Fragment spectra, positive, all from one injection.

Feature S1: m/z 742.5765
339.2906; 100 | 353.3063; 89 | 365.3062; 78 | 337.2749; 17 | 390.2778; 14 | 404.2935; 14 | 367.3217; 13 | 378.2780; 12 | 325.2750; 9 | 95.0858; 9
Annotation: Ion formula probably C42H81NO7P+. Retention time: 1366 s.
Assigned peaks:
m/z 404.2935 C21H43NO4P+
m/z 390.2778 C20H41NO4P+
m/z 378.2780 C19H41NO4P+
m/z 367.3217 C23H43O3+
m/z 365.3062 C23H41O3+
m/z 353.3063 C22H41O3+
m/z 339.2906 C21H39O3+
m/z 337.2749 C21H37O3+
m/z 325.2750 C20H37O3+
m/z 95.0858 C7H11+

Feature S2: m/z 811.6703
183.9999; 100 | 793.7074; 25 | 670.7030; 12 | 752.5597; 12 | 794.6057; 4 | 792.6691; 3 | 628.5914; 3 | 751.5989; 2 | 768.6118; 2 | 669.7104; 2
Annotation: Ion formula probably C47H92N2O6P+. This scan alone may not settle the call. Retention time: 1364 s.

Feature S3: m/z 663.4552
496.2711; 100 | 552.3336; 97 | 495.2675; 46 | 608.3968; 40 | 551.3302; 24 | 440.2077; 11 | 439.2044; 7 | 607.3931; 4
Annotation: [M+H]+ of C42H63O4P, probably Tris(2,4-di-tert-butylphenyl)phosphate, CC(C)(C)c1ccc(OP(=O)(Oc2ccc(C(C)(C)C)cc2C(C)(C)C)Oc2ccc(C(C)(C)C)cc2C(C)(C)C)c(C(C)(C)C)c1. Retention time: 1365 s.

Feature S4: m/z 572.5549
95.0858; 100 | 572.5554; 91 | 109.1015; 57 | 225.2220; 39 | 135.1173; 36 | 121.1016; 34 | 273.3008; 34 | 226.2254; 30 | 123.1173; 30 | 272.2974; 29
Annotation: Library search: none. No confident formula. Low-mass fragments fit 135.1173 C10H15+, 123.1173 C9H15+, 121.1016 C9H13+, 109.1015 C8H13+, 95.0858 C7H11+. Retention time: 1376 s.

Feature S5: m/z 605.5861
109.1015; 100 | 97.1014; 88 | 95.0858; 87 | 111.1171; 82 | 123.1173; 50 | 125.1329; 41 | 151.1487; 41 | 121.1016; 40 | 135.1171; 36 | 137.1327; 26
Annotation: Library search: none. Candidate ion formulas, none certain: C40H77O3+ (score 0.38, explains 91%). Low-mass fragments fit 151.1487 C11H19+, 137.1327 C10H17+, 135.1171 C10H15+, 125.1329 C9H17+, 123.1173 C9H15+, 121.1016 C9H13+, 111.1171 C8H15+, 109.1015 C8H13+, 97.1014 C7H13+, 95.0858 C7H11+. Retention time: 1373 s.

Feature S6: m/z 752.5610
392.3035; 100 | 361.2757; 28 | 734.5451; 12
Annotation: The ion is C43H79NO7P+. Retention time: 1335 s.

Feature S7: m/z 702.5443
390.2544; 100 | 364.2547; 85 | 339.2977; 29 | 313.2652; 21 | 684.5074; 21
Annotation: Ion formula probably C39H77NO7P+. Class: Glycerophospholipids. This scan alone may not settle the call. (p = 0.82). Retention time: 1318 s.

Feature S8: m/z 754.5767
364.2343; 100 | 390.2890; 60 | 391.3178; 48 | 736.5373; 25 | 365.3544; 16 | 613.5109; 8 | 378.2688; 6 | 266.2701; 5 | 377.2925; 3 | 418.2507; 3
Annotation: Ion formula probably C43H81NO7P+. Retention time: 1353 s.

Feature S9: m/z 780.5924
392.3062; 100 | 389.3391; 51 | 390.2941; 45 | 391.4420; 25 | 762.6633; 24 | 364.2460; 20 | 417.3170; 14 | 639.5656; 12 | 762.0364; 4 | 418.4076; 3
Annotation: Probably PE O-40:5, C45H82NO7P, as [M+H]+. (p = 0.71). Retention time: 1374 s.
Assigned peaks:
m/z 417.3170 C30H41O+

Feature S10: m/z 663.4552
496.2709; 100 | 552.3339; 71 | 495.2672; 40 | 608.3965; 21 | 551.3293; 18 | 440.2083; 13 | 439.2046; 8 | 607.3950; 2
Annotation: [M+H]+ of C42H63O4P, probably Tris(2,4-di-tert-butylphenyl)phosphate, CC(C)(C)c1ccc(OP(=O)(Oc2ccc(C(C)(C)C)cc2C(C)(C)C)Oc2ccc(C(C)(C)C)cc2C(C)(C)C)c(C(C)(C)C)c1. Retention time: 1375 s.

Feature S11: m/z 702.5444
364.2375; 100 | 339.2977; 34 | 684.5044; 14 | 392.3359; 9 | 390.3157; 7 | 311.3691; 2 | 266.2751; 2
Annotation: Ion formula probably C39H77NO7P+. Class: Glycerophospholipids. This scan alone may not settle the call. (p = 0.86). Retention time: 1326 s.
Assigned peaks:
m/z 390.3157 C21H45NO3P+

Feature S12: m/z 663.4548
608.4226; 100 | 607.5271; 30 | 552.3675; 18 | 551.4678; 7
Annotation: The ion is C42H64O4P+. This scan alone may not settle the call. Retention time: 1357 s.

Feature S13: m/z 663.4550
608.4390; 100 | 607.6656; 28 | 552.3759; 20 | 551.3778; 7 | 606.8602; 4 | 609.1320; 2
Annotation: [M+H]+ of C42H63O4P, probably Tris(2,4-di-tert-butylphenyl)phosphate, CC(C)(C)c1ccc(OP(=O)(Oc2ccc(C(C)(C)C)cc2C(C)(C)C)Oc2ccc(C(C)(C)C)cc2C(C)(C)C)c(C(C)(C)C)c1. Class: Organic phosphoric acids and derivatives. This scan alone may not settle the call. (p = 0.77). Retention time: 1309 s.
Possible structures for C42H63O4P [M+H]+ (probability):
Tris(2,4-di-tert-butylphenyl)phosphate, CC(C)(C)c1ccc(OP(=O)(Oc2ccc(C(C)(C)C)cc2C(C)(C)C)Oc2ccc(C(C)(C)C)cc2C(C)(C)C)c(C(C)(C)C)c1 (77%)
none of these (23%)
Assigned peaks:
m/z 608.4390 C39H61O3P+•
m/z 552.3759 C35H53O3P+•

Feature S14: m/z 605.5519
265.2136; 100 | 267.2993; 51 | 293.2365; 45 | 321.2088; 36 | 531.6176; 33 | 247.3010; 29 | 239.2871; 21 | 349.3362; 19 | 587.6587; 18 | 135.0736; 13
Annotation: The ion is C39H73O4+. This scan alone may not settle the call. Much of the strong signal is not assigned to this ion. Retention time: 1352 s.

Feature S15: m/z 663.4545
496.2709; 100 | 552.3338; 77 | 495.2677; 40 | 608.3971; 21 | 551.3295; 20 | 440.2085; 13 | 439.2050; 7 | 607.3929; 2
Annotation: [M+H]+ of C42H63O4P, probably Tris(2,4-di-tert-butylphenyl)phosphate, CC(C)(C)c1ccc(OP(=O)(Oc2ccc(C(C)(C)C)cc2C(C)(C)C)Oc2ccc(C(C)(C)C)cc2C(C)(C)C)c(C(C)(C)C)c1. Retention time: 1348 s.

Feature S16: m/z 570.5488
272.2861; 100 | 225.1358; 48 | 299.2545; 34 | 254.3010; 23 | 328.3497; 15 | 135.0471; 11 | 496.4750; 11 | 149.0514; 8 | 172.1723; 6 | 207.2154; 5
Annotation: Ion formula probably C35H72NO4+. This scan alone may not settle the call. Much of the strong signal is not assigned to this ion. Retention time: 1373 s.

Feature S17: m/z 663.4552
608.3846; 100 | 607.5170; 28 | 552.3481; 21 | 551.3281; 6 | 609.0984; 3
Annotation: The ion is C42H64O4P+. This scan alone may not settle the call. Much of the strong signal is not assigned to this ion. Retention time: 1365 s.

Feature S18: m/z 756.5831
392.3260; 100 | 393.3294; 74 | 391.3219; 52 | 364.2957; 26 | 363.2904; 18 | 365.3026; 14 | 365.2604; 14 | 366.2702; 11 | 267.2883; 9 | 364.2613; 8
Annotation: Ion formula probably C43H81NO7P+. What was isolated is the M+2 isotope of that ion. (p = 0.65). Retention time: 1363 s.

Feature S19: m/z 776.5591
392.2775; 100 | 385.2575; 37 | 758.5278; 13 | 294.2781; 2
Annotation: Ion formula probably C45H79NO7P+. This scan alone may not settle the call. Retention time: 1312 s.

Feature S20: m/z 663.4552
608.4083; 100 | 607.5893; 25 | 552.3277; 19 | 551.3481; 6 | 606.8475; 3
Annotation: The ion is C42H64O4P+. This scan alone may not settle the call. Retention time: 1376 s.

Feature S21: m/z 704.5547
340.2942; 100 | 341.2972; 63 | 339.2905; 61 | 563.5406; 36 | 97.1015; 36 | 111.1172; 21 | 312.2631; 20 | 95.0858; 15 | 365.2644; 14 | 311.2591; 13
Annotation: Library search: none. No confident formula. Low-mass fragments fit 111.1172 C8H15+, 97.1015 C7H13+, 95.0858 C7H11+. Retention time: 1331 s.

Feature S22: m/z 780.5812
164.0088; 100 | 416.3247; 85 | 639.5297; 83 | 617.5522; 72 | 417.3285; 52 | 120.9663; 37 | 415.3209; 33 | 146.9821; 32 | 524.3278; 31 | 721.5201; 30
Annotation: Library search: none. No confident formula. Retention time: 1317 s.

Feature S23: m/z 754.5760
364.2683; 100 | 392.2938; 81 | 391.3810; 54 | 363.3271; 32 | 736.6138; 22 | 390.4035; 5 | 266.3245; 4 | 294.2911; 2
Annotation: Ion formula probably C43H81NO7P+. Class: Glycerophospholipids. (p = 0.80). Retention time: 1361 s.
Assigned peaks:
m/z 392.2938 C20H43NO4P+
m/z 363.3271 C24H43O2+

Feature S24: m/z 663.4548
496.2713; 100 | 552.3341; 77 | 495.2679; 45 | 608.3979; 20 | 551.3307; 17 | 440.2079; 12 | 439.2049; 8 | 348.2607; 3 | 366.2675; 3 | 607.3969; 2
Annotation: The ion is C42H64O4P+. Retention time: 1357 s.

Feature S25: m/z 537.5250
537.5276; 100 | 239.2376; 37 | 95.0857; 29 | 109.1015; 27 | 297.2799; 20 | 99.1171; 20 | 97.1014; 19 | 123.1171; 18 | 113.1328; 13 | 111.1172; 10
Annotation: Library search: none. Candidate ion formulas, none certain: C35H69O3+ (score 0.84, explains 89%). Top candidate: [M+H]+ of C35H68O3. Assuming C35H69O3+: fragment formulas: 297.2799 C19H37O2+, 239.2376 C16H31O+, 123.1171 C9H15+, 113.1328 C8H17+, 111.1172 C8H15+, 109.1015 C8H13+, 99.1171 C7H15+, 97.1014 C7H13+, 95.0857 C7H11+. Retention time: 1367 s.

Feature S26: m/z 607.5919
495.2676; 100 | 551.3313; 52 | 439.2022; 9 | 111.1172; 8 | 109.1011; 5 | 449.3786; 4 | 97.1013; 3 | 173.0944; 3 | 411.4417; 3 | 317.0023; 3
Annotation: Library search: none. No confident formula. Low-mass fragments fit 111.1172 C8H15+, 109.1011 C8H13+. Retention time: 1376 s.

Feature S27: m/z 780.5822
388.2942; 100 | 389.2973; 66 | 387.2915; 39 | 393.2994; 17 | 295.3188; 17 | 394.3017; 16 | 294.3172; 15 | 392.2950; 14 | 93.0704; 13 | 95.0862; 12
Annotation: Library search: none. No confident formula. Low-mass fragments fit 95.0862 C7H11+, 93.0704 C7H9+. Retention time: 1334 s.

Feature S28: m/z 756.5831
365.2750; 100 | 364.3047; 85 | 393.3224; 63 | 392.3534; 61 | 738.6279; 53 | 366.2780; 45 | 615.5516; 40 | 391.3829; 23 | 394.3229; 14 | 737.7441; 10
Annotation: Ion formula probably C43H81NO7P+. What was isolated is the M+2 isotope of that ion. Retention time: 1363 s.

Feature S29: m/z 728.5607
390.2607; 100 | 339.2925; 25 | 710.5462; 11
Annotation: Ion formula probably C41H79NO7P+. Retention time: 1331 s.

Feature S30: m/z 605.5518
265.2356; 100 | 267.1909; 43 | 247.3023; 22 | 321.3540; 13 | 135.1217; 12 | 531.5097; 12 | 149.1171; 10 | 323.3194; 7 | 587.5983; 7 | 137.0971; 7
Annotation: Ion formula probably C39H73O4+. Much of the strong signal is not assigned to this ion. Retention time: 1361 s.

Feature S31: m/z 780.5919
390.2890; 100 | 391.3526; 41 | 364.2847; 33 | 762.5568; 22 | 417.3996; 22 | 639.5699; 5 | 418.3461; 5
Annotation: Tentatively the lipid PE O-40:5 (C45H82NO7P, [M+H]+). (p = 0.57). Retention time: 1364 s.
Assigned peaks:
m/z 762.5568 C45H79O7P+•
m/z 418.3461 C23H49NO3P+
m/z 417.3996 C28H51NO+•
m/z 364.2847 C22H38NO3+

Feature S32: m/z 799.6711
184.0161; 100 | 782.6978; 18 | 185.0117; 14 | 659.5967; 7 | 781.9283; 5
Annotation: Ion C46H92N2O6P+, likely [M+H]+ of C46H91N2O6P; structure open. This scan alone may not settle the call. (p = 0.76). Retention time: 1374 s.
Assigned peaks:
m/z 185.0117 C6H6N2O3P+
m/z 184.0161 C7H7NO3P+

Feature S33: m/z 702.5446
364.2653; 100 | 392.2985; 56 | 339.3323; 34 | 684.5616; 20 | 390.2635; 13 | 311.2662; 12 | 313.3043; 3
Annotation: Ion formula probably C39H77NO7P+. Retention time: 1336 s.

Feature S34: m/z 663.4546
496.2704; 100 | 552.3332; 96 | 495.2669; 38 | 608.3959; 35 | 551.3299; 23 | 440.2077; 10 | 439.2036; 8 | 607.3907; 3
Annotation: [M+H]+ of C42H63O4P, probably Tris(2,4-di-tert-butylphenyl)phosphate, CC(C)(C)c1ccc(OP(=O)(Oc2ccc(C(C)(C)C)cc2C(C)(C)C)Oc2ccc(C(C)(C)C)cc2C(C)(C)C)c(C(C)(C)C)c1. Retention time: 1318 s.

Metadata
Organism or sample type: Homo sapiens
Acquired on: LTQ Orbitrap Velos
Preparation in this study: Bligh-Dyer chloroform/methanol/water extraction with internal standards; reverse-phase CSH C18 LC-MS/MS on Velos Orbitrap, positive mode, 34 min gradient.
Strain: HEK293T-ACE2
Material: cells
Time: 24 h
Treatment: SARS-CoV-2 infection (USA-WA1/2020)
Study: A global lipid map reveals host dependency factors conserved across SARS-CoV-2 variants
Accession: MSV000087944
